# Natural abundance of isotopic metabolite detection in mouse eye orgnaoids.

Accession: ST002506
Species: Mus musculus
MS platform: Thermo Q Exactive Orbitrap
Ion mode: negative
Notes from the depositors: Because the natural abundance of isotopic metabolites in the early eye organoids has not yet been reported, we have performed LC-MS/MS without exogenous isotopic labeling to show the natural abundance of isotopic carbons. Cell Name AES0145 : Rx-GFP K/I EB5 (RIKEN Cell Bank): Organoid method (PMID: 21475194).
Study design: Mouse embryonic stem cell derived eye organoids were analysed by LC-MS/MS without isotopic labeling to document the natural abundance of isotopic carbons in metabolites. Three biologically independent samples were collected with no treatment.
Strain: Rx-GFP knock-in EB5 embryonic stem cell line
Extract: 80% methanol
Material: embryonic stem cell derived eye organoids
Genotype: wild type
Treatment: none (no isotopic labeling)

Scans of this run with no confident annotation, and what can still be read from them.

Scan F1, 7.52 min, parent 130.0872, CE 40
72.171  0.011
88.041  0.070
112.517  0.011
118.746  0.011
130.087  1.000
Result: Composition C6H12NO2-; not identified further. A better scan would help confirm this.
Peak assignments: m/z 88.041 C3H6NO2-; m/z 130.087 C6H12NO2- precursor

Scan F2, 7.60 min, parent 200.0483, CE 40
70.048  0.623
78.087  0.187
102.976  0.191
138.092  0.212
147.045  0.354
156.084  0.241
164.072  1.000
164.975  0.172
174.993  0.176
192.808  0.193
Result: Best ion formula, uncertain: C9H11ClNO2-. Another ion of the same compound would help confirm this. Much of the strong signal is not assigned to this ion.

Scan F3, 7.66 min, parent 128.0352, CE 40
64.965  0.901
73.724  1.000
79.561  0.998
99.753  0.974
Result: Best ion formula, uncertain: C5H6NO3-. A better scan would help confirm this. Much of the strong signal is not assigned to this ion.

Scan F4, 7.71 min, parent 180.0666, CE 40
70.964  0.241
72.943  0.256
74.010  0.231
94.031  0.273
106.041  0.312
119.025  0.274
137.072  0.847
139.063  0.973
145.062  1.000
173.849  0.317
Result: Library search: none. No confident formula. By mass alone: 139.063 C5H7N4O-, 106.041 C5H4N3-.

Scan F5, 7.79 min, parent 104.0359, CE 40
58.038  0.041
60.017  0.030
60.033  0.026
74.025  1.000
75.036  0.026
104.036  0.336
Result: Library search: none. No confident formula. Precursor loses CH2O to 74.025. By mass alone: 74.025 C2H4NO2-. Possible markers: 74.025 (glycinate).

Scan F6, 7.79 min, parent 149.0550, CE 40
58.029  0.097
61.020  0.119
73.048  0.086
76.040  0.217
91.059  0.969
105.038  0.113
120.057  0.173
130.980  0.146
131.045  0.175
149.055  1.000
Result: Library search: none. No confident formula. Precursor loses H2O to 131.045.

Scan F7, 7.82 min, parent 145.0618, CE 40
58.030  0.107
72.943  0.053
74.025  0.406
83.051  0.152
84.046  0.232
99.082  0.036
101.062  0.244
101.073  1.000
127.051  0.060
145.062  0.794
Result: Likely Ala-gly, CC(N)C(=O)NCC(=O)O or a close isomer (C5H10N2O3, [M-H]-). Likely class: Carboxylic acids and derivatives.
Peak assignments: m/z 58.030 C2H4NO-; m/z 74.025 C2H4NO2-; m/z 84.046 C4H6NO-; m/z 101.073 C4H9N2O-; m/z 127.051 C5H7N2O2-; m/z 145.062 C5H9N2O3- precursor
Chance of each structure for C5H10N2O3 [M-H]-: Ala-gly, CC(N)C(=O)NCC(=O)O (75%); other (25%)

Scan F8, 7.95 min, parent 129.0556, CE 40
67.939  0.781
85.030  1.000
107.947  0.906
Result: Composition C6H9O3-; not identified further. The spectrum may be mixed.
